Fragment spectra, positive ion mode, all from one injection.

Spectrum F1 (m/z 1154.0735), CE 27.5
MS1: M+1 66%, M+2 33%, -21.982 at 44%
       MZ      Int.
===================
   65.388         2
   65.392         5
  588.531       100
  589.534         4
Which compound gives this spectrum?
Tentative composition C72H142N2NaO6+. This ion alone may not settle the call. Some main peaks are unassigned, so the spectrum may be mixed. Elutes at 20.6 min.

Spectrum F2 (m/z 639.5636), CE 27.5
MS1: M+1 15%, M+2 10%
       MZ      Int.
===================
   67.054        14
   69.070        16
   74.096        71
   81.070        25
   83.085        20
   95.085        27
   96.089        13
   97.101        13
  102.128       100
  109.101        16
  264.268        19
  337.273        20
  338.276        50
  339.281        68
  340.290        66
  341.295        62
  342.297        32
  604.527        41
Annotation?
Precursor loses H2O + NH3 to 604.527. Small ions: 109.101 C8H13+, 102.128 C6H16N+, 97.101 C7H13+, 95.085 C7H11+, 83.085 C6H11+, 81.070 C6H9+, 74.096 C4H12N+, 69.070 C5H9+, 67.054 C5H7+. No confident formula. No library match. Elutes at 20.6 min.

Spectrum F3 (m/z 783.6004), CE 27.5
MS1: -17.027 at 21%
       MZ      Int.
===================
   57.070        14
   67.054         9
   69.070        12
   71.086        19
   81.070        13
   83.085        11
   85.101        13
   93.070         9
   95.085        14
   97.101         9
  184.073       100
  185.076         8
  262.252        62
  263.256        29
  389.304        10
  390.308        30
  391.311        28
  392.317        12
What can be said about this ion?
Small ions: 97.101 C7H13+, 95.085 C7H11+, 93.070 C7H9+, 85.101 C6H13+, 83.085 C6H11+, 81.070 C6H9+, 71.086 C5H11+, 69.070 C5H9+, 67.054 C5H7+, 57.070 C4H9+. No confident formula. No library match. Elutes at 20.5 min.

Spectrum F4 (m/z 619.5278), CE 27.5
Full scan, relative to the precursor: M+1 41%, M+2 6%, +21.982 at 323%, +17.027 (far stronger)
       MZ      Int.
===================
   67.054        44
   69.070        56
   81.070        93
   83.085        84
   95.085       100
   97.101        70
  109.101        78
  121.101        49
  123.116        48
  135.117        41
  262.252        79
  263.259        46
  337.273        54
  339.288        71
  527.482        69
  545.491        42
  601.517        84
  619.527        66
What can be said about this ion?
Likely formula C39H70O5 ([M+H]+, ion C39H71O5+). Elutes at 20.6 min.
Peaks: m/z 67.054 C5H7+; m/z 69.070 C5H9+; m/z 81.070 C6H9+; m/z 83.085 C6H11+; m/z 95.085 C7H11+; m/z 97.101 C7H13+; m/z 109.101 C8H13+; m/z 121.101 C9H13+; m/z 123.116 C9H15+; m/z 135.117 C10H15+; m/z 337.273 C21H37O3+; m/z 339.288 C21H39O3+; m/z 527.482 C36H63O2+ (C3H8O3 lost); m/z 545.491 C36H65O3+ (C3H6O2 lost); m/z 601.517 C39H69O4+ (H2O lost); m/z 619.527 precursor

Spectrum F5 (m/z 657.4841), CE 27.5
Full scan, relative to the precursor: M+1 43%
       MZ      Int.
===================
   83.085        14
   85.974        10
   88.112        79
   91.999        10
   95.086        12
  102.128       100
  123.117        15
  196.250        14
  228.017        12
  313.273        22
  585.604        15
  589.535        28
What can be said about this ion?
Tentative composition C39H70KO5+. This ion alone may not settle the call. Some main peaks are unassigned, so the spectrum may be mixed. Elutes at 20.5 min.

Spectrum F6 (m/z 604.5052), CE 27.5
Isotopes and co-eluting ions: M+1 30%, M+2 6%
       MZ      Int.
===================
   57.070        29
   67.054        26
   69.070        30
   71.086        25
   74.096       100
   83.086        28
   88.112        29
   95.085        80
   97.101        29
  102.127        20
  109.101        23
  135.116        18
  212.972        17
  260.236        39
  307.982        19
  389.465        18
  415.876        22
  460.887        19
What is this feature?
Tentatively the lipid Cer 36:1;O2 (C36H71NO3, [M+K]+). This ion alone may not settle the call. Elutes at 20.6 min.
Peaks: m/z 57.070 C4H9+; m/z 67.054 C5H7+; m/z 69.070 C5H9+; m/z 71.086 C5H11+; m/z 74.096 C4H12N+; m/z 83.086 C6H11+; m/z 88.112 C5H14N+; m/z 95.085 C7H11+; m/z 97.101 C7H13+; m/z 102.127 C6H16N+; m/z 109.101 C8H13+; m/z 135.116 C10H15+; m/z 260.236 C18H30N+

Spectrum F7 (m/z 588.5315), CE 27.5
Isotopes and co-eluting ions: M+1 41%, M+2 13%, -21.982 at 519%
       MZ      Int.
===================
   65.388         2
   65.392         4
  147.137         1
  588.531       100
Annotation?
The ion is C36H71NNaO3+. This ion alone may not settle the call. Elutes at 20.5 min.

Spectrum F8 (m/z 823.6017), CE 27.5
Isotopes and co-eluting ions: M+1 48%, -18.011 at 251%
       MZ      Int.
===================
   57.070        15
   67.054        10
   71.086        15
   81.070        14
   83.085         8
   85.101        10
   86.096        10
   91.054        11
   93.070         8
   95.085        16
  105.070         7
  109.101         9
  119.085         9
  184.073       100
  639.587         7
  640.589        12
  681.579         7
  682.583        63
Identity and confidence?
The ion is C47H85NO8P+. Likely class: Glycerophospholipids. The selected precursor is its M+1 isotope peak. Elutes at 20.6 min.

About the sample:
MS platform: Thermo Q Exactive Orbitrap
Run type: pooled QC
Method: positive mode
This injection: sample source: Heart; chromatography: Reversed phase; Imtakt Cadenza CD-C18 (150 x 2.1mm, 3um); genotype: CHCHD10 S55L Het
Title: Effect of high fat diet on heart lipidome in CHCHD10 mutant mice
